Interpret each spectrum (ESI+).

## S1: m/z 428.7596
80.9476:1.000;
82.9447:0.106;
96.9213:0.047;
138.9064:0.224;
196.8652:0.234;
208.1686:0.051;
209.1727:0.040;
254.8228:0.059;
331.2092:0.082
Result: Reads as inorganic or metal-containing ion. Estimated probability 0.80. Retention 45 s.

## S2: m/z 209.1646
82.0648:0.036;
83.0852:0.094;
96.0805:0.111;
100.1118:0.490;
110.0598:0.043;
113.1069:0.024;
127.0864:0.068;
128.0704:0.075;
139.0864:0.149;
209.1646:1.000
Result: Likely formula C12H20N2O ([M+H]+, ion C12H21N2O+). Estimated probability 0.88. Retention 145 s.
Peak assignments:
- 82.0648 C5H8N+
- 83.0852 C6H11+
- 96.0805 C6H10N+
- 100.1118 C6H14N+
- 110.0598 C6H8NO+ loss of C6H13N
- 113.1069 C6H13N2+ loss of C6H8O
- 127.0864 C6H11N2O+ loss of C6H10
- 139.0864 C7H11N2O+ loss of C5H10
- 209.1646 C12H21N2O+ precursor

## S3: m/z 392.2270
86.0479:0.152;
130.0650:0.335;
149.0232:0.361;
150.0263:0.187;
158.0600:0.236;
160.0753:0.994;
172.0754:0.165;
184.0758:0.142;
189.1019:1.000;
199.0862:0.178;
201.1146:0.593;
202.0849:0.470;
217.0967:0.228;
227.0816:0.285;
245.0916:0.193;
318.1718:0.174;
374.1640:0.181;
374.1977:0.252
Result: Ion formula probably C18H34NO8+. The call may need more than this one scan. Estimated probability 0.69. Retention 638 s.
Peak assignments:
- 149.0232 C8H5O3+
- 158.0600 C10H8NO+
- 160.0753 C10H10NO+
- 172.0754 C11H10NO+
- 184.0758 C12H10NO+
- 201.1146 C13H15NO+•
- 202.0849 C12H12NO2+

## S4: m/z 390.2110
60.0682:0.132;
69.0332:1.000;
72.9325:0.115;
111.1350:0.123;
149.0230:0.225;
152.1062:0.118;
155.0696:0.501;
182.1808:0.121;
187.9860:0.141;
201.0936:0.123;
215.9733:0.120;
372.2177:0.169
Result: Candidate ion formulas, none certain: C18H32NO8+ (score 0.45, explains 47%). Low-mass fragments fit 155.0696 C8H11O3+, 152.1062 C9H14NO+, 69.0332 C4H5O+. Retention 767 s.

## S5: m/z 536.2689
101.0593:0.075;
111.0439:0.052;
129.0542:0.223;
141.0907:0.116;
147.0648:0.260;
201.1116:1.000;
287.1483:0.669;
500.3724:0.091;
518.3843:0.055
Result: Ion formula probably C24H42NO12+. Estimated probability 0.70. Retention 861 s.
Peak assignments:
- 101.0593 C5H9O2+
- 111.0439 C6H7O2+
- 129.0542 C6H9O3+
- 141.0907 C8H13O2+
- 147.0648 C6H11O4+
- 201.1116 C10H17O4+
- 287.1483 C14H23O6+

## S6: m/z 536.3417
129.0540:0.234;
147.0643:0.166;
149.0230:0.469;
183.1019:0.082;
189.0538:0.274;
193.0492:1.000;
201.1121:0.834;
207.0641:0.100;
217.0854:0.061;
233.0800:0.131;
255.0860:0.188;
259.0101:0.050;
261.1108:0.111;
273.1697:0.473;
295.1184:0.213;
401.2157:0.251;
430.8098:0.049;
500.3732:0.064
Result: Ion formula probably C26H50NO10+. Estimated probability 0.51. Retention 869 s.
Peak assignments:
- 129.0540 C6H9O3+
- 147.0643 C6H11O4+
- 149.0230 C8H5O3+
- 183.1019 C10H15O3+
- 189.0538 C11H9O3+
- 193.0492 C10H9O4+
- 201.1121 C10H17O4+
- 207.0641 C11H11O4+
- 217.0854 C13H13O3+
- 233.0800 C13H13O4+
- 255.0860 C12H15O6+
- 261.1108 C15H17O4+
- 273.1697 C14H25O5+

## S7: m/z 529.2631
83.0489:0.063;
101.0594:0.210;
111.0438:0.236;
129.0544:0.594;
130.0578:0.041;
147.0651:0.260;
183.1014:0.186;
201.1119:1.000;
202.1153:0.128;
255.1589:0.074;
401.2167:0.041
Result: Ion formula probably C26H41O11+. Another ion of the same compound would help confirm this. Estimated probability 0.65. Retention 905 s.
Peak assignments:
- 83.0489 C5H7O+
- 101.0594 C5H9O2+
- 111.0438 C6H7O2+
- 129.0544 C6H9O3+
- 147.0651 C6H11O4+
- 183.1014 C10H15O3+
- 201.1119 C10H17O4+
- 255.1589 C14H23O4+
- 401.2167 C20H33O8+

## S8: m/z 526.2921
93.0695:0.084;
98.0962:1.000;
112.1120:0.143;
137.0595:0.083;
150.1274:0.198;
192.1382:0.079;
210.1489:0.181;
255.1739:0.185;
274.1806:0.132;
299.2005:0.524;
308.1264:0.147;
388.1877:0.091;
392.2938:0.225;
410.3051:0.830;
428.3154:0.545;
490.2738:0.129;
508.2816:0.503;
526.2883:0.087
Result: Likely formula C27H44NO7P ([M+H]+, ion C27H45NO7P+). Estimated probability 0.72. Retention 931 s.
Peak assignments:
- 93.0695 C7H9+
- 98.0962 C6H12N+
- 112.1120 C7H14N+
- 137.0595 C8H9O2+
- 150.1274 C10H16N+
- 192.1382 C12H18NO+
- 210.1489 C12H20NO2+
- 255.1739 C18H23O+
- 299.2005 C20H27O2+
- 388.1877 C18H31NO6P+
- 428.3154 C27H42NO3+ loss of H3PO4
- 508.2816 C27H43NO6P+ loss of H2O
- 526.2883 C27H45NO7P+ precursor

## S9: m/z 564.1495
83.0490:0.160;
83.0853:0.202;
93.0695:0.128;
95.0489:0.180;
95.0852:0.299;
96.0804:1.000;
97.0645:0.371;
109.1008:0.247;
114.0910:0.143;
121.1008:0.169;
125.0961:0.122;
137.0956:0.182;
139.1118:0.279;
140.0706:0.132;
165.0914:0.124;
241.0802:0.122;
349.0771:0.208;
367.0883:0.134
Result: Low-mass fragments fit 140.0706 C7H10NO2+, 139.1118 C9H15O+, 137.0956 C9H13O+, 125.0961 C8H13O+, 121.1008 C9H13+, 114.0910 C6H12NO+, 109.1008 C8H13+, 97.0645 C6H9O+, 96.0804 C6H10N+, 95.0852 C7H11+, 95.0489 C6H7O+, 93.0695 C7H9+, 83.0853 C6H11+, 83.0490 C5H7O+. Retention 952 s.

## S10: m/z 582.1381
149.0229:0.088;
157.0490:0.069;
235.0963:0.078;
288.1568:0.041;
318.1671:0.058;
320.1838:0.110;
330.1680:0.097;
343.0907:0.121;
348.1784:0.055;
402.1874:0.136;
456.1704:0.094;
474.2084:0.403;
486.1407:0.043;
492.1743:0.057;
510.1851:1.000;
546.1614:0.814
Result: Precursor loses HCl to 546.1614. Low-mass fragments fit 157.0490 C7H9O4+. Retention 953 s.

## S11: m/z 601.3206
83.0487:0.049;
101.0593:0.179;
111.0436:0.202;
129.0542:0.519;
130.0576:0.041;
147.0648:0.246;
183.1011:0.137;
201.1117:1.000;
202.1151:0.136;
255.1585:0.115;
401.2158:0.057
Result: Likely (AA-BD)3 cyclic, O=C1CCCCC(=O)OCCCCOC(=O)CCCCC(=O)OCCCCOC(=O)CCCCC(=O)OCCCCO1 (C30H48O12, [M+H]+). Estimated probability 0.79. Retention 995 s.
Peak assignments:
- 83.0487 C5H7O+
- 101.0593 C5H9O2+
- 111.0436 C6H7O2+
- 129.0542 C6H9O3+
- 147.0648 C6H11O4+
- 183.1011 C10H15O3+
- 201.1117 C10H17O4+
- 255.1585 C14H23O4+
- 401.2158 C20H33O8+
Candidates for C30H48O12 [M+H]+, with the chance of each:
- (AA-BD)3 cyclic, O=C1CCCCC(=O)OCCCCOC(=O)CCCCC(=O)OCCCCOC(=O)CCCCC(=O)OCCCCO1 79%
- other 21%

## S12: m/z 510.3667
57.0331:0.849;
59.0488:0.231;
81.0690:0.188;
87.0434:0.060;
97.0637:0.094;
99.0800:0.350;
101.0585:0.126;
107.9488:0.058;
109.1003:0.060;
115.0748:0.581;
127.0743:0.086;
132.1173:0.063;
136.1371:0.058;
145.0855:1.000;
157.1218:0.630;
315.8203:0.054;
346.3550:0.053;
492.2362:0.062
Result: Low-mass fragments fit 157.1218 C9H17O2+, 145.0855 C7H13O3+, 115.0748 C6H11O2+, 99.0800 C6H11O+, 87.0434 C4H7O2+, 59.0488 C3H7O+, 57.0331 C3H5O+. Retention 1027 s.

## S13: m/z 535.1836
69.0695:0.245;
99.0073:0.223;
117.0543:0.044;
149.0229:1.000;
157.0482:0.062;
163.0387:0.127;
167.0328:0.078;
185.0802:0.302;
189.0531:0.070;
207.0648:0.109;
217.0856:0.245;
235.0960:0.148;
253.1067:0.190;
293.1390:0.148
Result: Low-mass fragments fit 99.0073 C4H3O3+, 69.0695 C5H9+. Retention 1028 s.

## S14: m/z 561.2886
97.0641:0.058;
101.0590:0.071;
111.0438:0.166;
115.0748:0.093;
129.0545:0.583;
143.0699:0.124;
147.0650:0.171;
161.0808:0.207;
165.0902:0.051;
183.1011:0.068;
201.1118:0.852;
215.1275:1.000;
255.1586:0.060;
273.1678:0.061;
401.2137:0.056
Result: Likely formula C27H44O12 ([M+H]+, ion C27H45O12+). Estimated probability 0.81. Retention 1038 s.
Peak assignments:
- 97.0641 C6H9O+
- 101.0590 C5H9O2+
- 111.0438 C6H7O2+
- 115.0748 C6H11O2+
- 129.0545 C6H9O3+
- 143.0699 C7H11O3+
- 147.0650 C6H11O4+
- 161.0808 C7H13O4+
- 165.0902 C10H13O2+
- 183.1011 C10H15O3+
- 201.1118 C10H17O4+
- 215.1275 C11H19O4+
- 255.1586 C14H23O4+

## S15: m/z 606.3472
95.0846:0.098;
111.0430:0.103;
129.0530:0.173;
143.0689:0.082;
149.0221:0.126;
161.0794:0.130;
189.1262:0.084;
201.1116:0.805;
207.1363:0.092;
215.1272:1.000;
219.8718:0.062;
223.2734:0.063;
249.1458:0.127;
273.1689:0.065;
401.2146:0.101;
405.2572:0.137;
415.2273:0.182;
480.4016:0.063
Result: Ion formula probably C29H52NO12+. The call may need more than this one scan. Estimated probability 0.77. Retention 1039 s.
Peak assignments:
- 95.0846 C7H11+
- 111.0430 C6H7O2+
- 149.0221 C8H5O3+
- 189.1262 C13H17O+
- 201.1116 C10H17O4+
- 215.1272 C11H19O4+
- 273.1689 C14H25O5+

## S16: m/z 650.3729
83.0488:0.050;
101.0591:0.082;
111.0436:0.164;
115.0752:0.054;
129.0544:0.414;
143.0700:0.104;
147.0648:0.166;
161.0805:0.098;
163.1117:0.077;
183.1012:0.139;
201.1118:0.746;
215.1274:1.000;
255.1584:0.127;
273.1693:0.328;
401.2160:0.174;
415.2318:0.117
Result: Likely formula C31H52O13 ([M+NH4]+, ion C31H56NO13+). Estimated probability 0.88. Retention 1095 s.
Peak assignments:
- 83.0488 C5H7O+
- 101.0591 C5H9O2+
- 111.0436 C6H7O2+
- 115.0752 C6H11O2+
- 129.0544 C6H9O3+
- 143.0700 C7H11O3+
- 147.0648 C6H11O4+
- 161.0805 C7H13O4+
- 163.1117 C11H15O+
- 183.1012 C10H15O3+
- 201.1118 C10H17O4+
- 215.1274 C11H19O4+
- 255.1584 C14H23O4+
- 273.1693 C14H25O5+
- 401.2160 C20H33O8+
- 415.2318 C21H35O8+

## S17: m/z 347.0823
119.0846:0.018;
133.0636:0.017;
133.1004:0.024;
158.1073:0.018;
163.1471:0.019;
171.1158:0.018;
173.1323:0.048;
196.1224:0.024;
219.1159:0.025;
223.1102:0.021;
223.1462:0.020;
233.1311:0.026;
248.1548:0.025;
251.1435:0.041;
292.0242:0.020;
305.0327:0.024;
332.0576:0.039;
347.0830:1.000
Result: Low-mass fragments fit 133.1004 C10H13+. Retention 1190 s.

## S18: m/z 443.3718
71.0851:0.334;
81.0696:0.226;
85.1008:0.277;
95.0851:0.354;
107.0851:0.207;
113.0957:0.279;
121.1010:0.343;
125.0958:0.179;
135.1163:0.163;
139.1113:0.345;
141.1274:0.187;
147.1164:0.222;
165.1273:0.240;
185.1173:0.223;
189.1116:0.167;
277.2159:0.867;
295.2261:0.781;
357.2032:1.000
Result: Likely formula C26H50O5 ([M+H]+, ion C26H51O5+). Another ion of the same compound would help confirm this. Estimated probability 0.90. Retention 1246 s.
Peak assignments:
- 71.0851 C5H11+
- 81.0696 C6H9+
- 85.1008 C6H13+
- 95.0851 C7H11+
- 107.0851 C8H11+
- 113.0957 C7H13O+
- 121.1010 C9H13+
- 125.0958 C8H13O+
- 135.1163 C10H15+
- 139.1113 C9H15O+
- 141.1274 C9H17O+
- 147.1164 C11H15+
- 165.1273 C11H17O+
- 185.1173 C10H17O3+
- 189.1116 C9H17O4+

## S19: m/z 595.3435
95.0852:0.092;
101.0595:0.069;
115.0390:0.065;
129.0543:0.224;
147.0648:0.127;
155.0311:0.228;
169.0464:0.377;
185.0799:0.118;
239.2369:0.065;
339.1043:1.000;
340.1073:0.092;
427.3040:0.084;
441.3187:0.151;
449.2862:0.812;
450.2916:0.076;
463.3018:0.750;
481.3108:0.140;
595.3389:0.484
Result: Candidate ion formulas, none certain: C30H52NaO10+ (score 0.18, explains 90%). Precursor loses C5H8O4 to 463.3018, C6H10O4 to 449.2862. Low-mass fragments fit 147.0648 C6H11O4+, 129.0543 C6H9O3+, 115.0390 C5H7O3+, 101.0595 C5H9O2+, 95.0852 C7H11+. Retention 1251 s.

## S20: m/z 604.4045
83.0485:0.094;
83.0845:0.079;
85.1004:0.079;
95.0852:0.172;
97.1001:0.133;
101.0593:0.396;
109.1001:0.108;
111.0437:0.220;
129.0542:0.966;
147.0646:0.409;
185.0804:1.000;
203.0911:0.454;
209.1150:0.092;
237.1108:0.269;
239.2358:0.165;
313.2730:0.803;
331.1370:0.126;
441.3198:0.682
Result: Ion formula probably C31H58NO10+. Retention 1258 s.
Peak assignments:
- 83.0485 C5H7O+
- 83.0845 C6H11+
- 85.1004 C6H13+
- 95.0852 C7H11+
- 97.1001 C7H13+
- 101.0593 C5H9O2+
- 109.1001 C8H13+
- 111.0437 C6H7O2+
- 129.0542 C6H9O3+
- 147.0646 C6H11O4+
- 185.0804 C9H13O4+
- 203.0911 C9H15O5+
- 237.1108 C13H17O4+
- 239.2358 C16H31O+
- 313.2730 C19H37O3+
- 331.1370 C15H23O8+
- 441.3198 C25H45O6+

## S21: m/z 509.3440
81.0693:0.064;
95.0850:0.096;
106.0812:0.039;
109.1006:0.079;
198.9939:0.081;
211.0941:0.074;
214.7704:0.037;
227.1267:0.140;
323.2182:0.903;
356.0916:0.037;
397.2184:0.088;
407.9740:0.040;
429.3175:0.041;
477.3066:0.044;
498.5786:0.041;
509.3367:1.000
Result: Candidate ion formulas, none certain: C27H50NaO7+ (score 0.50, explains 59%). Top candidate: [M+Na]+ of C27H50O7. If C27H50NaO7+: peaks explained: 429.3175 C22H46NaO6+, 397.2184 C19H34NaO7+, 323.2182 C17H32NaO4+, 227.1267 C12H19O4+, 211.0941 C9H16NaO4+, 109.1006 C8H13+, 95.0850 C7H11+, 81.0693 C6H9+. Retention 1274 s.

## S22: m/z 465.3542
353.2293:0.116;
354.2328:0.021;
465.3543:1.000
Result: Likely formula C26H50O5 ([M+Na]+, ion C26H50NaO5+). Estimated probability 0.96. Retention 1278 s.
Peak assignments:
- 353.2293 C18H34NaO5+
- 465.3543 C26H50NaO5+ precursor

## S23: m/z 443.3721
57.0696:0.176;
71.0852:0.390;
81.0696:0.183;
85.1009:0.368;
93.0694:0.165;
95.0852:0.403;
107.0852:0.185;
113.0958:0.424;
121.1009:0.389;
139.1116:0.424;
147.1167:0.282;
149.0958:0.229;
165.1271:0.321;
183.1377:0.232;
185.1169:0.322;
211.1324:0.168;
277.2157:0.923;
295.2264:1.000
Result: Likely formula C26H50O5 ([M+H]+, ion C26H51O5+). Another ion of the same compound would help confirm this. Estimated probability 0.90. Retention 1280 s.
Peak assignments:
- 57.0696 C4H9+
- 71.0852 C5H11+
- 81.0696 C6H9+
- 85.1009 C6H13+
- 93.0694 C7H9+
- 95.0852 C7H11+
- 107.0852 C8H11+
- 113.0958 C7H13O+
- 121.1009 C9H13+
- 139.1116 C9H15O+
- 147.1167 C11H15+
- 149.0958 C10H13O+
- 165.1271 C11H17O+
- 183.1377 C11H19O2+
- 185.1169 C10H17O3+
- 211.1324 C12H19O3+

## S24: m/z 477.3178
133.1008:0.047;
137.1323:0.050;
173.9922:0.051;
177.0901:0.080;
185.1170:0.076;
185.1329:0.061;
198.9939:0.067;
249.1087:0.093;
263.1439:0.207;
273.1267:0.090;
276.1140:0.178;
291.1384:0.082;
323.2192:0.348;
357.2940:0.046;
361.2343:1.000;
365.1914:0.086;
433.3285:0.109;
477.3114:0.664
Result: Precursor loses CO2 to 433.3285. Low-mass fragments fit 137.1323 C10H17+. Retention 1286 s.

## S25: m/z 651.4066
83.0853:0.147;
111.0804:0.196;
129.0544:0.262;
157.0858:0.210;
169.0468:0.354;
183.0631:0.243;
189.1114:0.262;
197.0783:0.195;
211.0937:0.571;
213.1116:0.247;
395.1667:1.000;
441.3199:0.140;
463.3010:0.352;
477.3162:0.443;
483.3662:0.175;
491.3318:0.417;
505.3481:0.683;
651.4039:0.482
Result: Ion formula probably C34H60NaO10+. Retention 1310 s.
Peak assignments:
- 83.0853 C6H11+
- 111.0804 C7H11O+
- 129.0544 C6H9O3+
- 157.0858 C8H13O3+
- 169.0468 C6H10NaO4+
- 183.0631 C7H12NaO4+
- 189.1114 C9H17O4+
- 197.0783 C8H14NaO4+
- 211.0937 C9H16NaO4+
- 213.1116 C11H17O4+
- 395.1667 C18H28NaO8+
- 441.3199 C25H45O6+
- 463.3010 C25H44NaO6+
- 477.3162 C26H46NaO6+
- 483.3662 C28H51O6+
- 491.3318 C27H48NaO6+
- 505.3481 C28H50NaO6+
- 651.4039 C34H60NaO10+ precursor

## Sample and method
Source given for the study: environmental samples
MS platform: Q Exactive
Preparation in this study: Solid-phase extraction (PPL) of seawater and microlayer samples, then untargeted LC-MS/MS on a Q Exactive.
Setting: seaspray mesocosm
Extract: solid-phase extraction (PPL)
Material: dissolved organic matter
Title: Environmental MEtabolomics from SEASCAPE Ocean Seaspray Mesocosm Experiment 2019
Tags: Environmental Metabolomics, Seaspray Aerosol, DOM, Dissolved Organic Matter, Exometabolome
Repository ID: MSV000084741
